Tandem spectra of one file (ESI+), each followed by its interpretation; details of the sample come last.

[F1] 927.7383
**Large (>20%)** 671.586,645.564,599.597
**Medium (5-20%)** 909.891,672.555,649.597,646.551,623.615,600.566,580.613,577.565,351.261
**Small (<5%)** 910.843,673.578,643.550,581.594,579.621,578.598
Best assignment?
Composition C59H100NaO6+; not identified further. This scan alone may not settle the call. Eluted at 4208 s.
Fragment ions: m/z 599.597 C38H79O4+; m/z 600.566 C44H72+•; m/z 623.615 C44H79O+; m/z 645.564 C45H73O2+

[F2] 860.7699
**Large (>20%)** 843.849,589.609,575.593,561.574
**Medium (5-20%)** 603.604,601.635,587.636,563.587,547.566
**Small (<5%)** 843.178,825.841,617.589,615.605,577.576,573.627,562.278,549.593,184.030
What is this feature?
Best ion formula, uncertain: C54H102NO6+. This scan alone may not settle the call. Eluted at 4209 s.

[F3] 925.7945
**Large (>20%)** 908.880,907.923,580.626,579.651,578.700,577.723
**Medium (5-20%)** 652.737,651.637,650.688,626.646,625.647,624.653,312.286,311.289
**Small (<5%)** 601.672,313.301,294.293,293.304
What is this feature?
Best ion formula, uncertain: C58H105N2O6+. This ion alone may not settle the call. Eluted at 4210 s.

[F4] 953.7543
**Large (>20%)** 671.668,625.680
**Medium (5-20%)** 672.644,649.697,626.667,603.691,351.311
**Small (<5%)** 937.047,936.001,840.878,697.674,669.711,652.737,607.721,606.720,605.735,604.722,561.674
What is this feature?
Best ion formula, uncertain: C61H102NaO6+. Eluted at 4216 s.
Fragment ions: m/z 671.668 C44H88NaO2+; m/z 672.644 C45H84O3+•

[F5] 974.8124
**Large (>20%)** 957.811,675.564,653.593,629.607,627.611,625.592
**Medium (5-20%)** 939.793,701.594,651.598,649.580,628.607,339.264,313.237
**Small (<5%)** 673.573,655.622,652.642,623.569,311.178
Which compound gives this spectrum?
Best ion formula, uncertain: C63H108NO6+. Eluted at 4217 s.
Fragment ions: m/z 313.237 C18H33O4+; m/z 625.592 C43H77O2+; m/z 627.611 C43H79O2+; m/z 629.607 C39H81O5+; m/z 652.642 C45H82NO+; m/z 653.593 C47H75N+•; m/z 655.622 C41H83O5+

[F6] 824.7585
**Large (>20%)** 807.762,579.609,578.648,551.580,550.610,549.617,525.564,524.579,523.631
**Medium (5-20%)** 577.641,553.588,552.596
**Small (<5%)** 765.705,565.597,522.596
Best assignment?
Best ion formula, uncertain: C51H100NO6+. The selected precursor is its M+2 isotope peak. Eluted at 4218 s.

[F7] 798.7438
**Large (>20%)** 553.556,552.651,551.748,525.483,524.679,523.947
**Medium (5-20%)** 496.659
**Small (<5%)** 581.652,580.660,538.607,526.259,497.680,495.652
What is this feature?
Best ion formula, uncertain: C49H98NO6+. The selected precursor is its M+2 isotope peak. Eluted at 4220 s.

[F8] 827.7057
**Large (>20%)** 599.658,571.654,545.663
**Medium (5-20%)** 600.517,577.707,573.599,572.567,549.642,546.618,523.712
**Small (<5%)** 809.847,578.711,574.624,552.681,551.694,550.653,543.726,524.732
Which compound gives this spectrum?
Composition C51H96NaO6+; not identified further. This scan alone may not settle the call. Eluted at 4221 s.

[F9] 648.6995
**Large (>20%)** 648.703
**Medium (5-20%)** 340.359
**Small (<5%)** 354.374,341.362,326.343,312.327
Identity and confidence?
[M+H]+ of C44H89NO; a weak lead is N-docosyldocosanamide, CCCCCCCCCCCCCCCCCCCCCCNC(=O)CCCCCCCCCCCCCCCCCCCCC or something close to it. Eluted at 4221 s.
Chance of each structure for C44H89NO [M+H]+: N-docosyldocosanamide, CCCCCCCCCCCCCCCCCCCCCCNC(=O)CCCCCCCCCCCCCCCCCCCCC, p=0.51; something else, p=0.49
Fragment ions: m/z 312.327 C20H42NO+; m/z 326.343 C21H44NO+; m/z 340.359 C22H46NO+; m/z 354.374 C23H48NO+; m/z 648.703 precursor

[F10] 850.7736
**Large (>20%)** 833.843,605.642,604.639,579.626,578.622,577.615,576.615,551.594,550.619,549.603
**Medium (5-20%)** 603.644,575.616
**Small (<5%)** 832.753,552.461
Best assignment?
Best ion formula, uncertain: C53H102NO6+. The selected precursor is its M+2 isotope peak. Eluted at 4223 s.

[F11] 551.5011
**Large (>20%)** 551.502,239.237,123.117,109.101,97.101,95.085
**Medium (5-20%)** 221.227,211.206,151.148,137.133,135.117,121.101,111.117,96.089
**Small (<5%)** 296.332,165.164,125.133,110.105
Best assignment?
Best ion formula, uncertain: C35H67O4+. This scan alone may not settle the call. Eluted at 4224 s.
Fragment ions: m/z 95.085 C7H11+; m/z 97.101 C7H13+; m/z 109.101 C8H13+; m/z 111.117 C8H15+; m/z 121.101 C9H13+; m/z 123.117 C9H15+; m/z 125.133 C9H17+; m/z 135.117 C10H15+; m/z 137.133 C10H17+; m/z 151.148 C11H19+; m/z 165.164 C12H21+; m/z 211.206 C14H27O+; m/z 221.227 C16H29+; m/z 239.237 C16H31O+; m/z 551.502 precursor

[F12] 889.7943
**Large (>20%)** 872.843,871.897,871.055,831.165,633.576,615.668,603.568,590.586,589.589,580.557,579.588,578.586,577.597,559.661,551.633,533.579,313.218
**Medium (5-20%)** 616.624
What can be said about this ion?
Best ion formula, uncertain: C55H105N2O6+. This ion alone may not settle the call. Eluted at 4225 s.

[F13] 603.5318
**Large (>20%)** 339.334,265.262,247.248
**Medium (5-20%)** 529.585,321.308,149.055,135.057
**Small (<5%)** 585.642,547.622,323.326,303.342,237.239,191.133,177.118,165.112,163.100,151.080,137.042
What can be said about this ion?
Composition C39H71O4+; not identified further. This scan alone may not settle the call. Some main peaks are unassigned, so the spectrum may be mixed. Eluted at 4228 s.

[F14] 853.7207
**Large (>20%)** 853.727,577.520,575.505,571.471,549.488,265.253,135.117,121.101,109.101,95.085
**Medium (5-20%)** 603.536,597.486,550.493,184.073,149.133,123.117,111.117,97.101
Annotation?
Best ion formula, uncertain: C53H98NaO6+. Eluted at 4228 s.
Fragment ions: m/z 95.085 C7H11+; m/z 97.101 C7H13+; m/z 109.101 C8H13+; m/z 111.117 C8H15+; m/z 121.101 C9H13+; m/z 123.117 C9H15+; m/z 135.117 C10H15+; m/z 149.133 C11H17+; m/z 184.073 C9H12O4+•; m/z 265.253 C18H33O+; m/z 575.505 C37H67O4+; m/z 597.486 C37H66NaO4+; m/z 853.727 precursor

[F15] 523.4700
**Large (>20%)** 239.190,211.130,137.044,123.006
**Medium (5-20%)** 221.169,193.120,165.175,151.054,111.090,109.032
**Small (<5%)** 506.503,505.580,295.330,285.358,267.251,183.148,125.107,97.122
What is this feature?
Composition C33H63O4+; not identified further. This scan alone may not settle the call. Some main peaks are unassigned, so the spectrum may be mixed. Eluted at 4230 s.

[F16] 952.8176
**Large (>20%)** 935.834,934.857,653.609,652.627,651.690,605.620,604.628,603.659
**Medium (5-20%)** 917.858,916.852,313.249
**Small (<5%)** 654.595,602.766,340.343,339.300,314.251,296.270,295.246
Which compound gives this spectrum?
Best ion formula, uncertain: C61H108NO6+. The selected precursor is its M+2 isotope peak. Eluted at 4232 s.

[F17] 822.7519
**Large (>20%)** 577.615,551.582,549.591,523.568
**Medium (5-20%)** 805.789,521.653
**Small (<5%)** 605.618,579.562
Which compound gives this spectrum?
Best ion formula, uncertain: C51H100NO6+. This scan alone may not settle the call. Eluted at 4237 s.

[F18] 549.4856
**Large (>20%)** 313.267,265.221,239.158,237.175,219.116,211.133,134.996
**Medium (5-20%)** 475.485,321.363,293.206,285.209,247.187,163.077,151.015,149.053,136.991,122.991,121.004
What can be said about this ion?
Best ion formula, uncertain: C35H65O4+. This scan alone may not settle the call. Some main peaks are unassigned, so the spectrum may be mixed. Eluted at 4238 s.

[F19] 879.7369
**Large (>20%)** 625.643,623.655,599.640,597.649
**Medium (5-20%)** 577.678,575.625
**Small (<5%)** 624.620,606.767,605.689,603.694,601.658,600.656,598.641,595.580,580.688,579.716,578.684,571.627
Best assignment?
Composition C55H100NaO6+; not identified further. This scan alone may not settle the call. Eluted at 4239 s.

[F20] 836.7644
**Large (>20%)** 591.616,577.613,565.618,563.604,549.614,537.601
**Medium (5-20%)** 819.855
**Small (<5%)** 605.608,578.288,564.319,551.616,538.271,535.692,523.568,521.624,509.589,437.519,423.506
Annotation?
Best ion formula, uncertain: C52H102NO6+. This scan alone may not settle the call. Eluted at 4239 s.

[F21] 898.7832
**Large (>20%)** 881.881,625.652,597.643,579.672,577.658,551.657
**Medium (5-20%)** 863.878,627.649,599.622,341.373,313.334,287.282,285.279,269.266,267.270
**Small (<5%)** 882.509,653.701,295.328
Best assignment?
Best ion formula, uncertain: C57H104NO6+. This scan alone may not settle the call. Eluted at 4241 s.

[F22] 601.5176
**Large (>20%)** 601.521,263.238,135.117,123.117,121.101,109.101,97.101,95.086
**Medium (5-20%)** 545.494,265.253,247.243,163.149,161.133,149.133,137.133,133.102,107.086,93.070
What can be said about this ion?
Best ion formula, uncertain: C39H69O4+. Eluted at 4241 s.
Fragment ions: m/z 93.070 C7H9+; m/z 95.086 C7H11+; m/z 97.101 C7H13+; m/z 107.086 C8H11+; m/z 109.101 C8H13+; m/z 121.101 C9H13+; m/z 123.117 C9H15+; m/z 133.102 C10H13+; m/z 135.117 C10H15+; m/z 137.133 C10H17+; m/z 149.133 C11H17+; m/z 161.133 C12H17+; m/z 163.149 C12H19+; m/z 247.243 C18H31+; m/z 263.238 C18H31O+; m/z 265.253 C18H33O+; m/z 545.494 C36H65O3+ (C3H4O lost); m/z 601.521 precursor

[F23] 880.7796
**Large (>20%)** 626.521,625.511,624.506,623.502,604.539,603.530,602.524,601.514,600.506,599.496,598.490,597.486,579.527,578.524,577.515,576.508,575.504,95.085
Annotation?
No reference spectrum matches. No formula scored well. Low-mass fragments fit 95.085 C7H11+. Eluted at 4242 s.

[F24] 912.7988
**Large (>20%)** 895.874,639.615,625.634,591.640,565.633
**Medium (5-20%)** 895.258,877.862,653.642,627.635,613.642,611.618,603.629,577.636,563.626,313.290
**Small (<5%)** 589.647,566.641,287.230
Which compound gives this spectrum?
Best ion formula, uncertain: C58H106NO6+. This scan alone may not settle the call. Eluted at 4243 s.

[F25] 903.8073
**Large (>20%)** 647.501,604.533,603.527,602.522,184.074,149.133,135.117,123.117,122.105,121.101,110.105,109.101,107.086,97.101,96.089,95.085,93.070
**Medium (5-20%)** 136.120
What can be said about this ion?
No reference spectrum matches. No formula scored well. Low-mass fragments fit 149.133 C11H17+, 135.117 C10H15+, 123.117 C9H15+, 121.101 C9H13+, 109.101 C8H13+, 107.086 C8H11+, 97.101 C7H13+, 95.085 C7H11+, 93.070 C7H9+. Eluted at 4246 s.

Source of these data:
Sample origin: Homo sapiens
Mass spectrometer: LTQ Orbitrap Velos
Material: Calu-3 2B4 cells
Treatment: MERS-CoV delta4b mutant infection
Time: 12 hours
Method: lipidomics, positive mode
Study: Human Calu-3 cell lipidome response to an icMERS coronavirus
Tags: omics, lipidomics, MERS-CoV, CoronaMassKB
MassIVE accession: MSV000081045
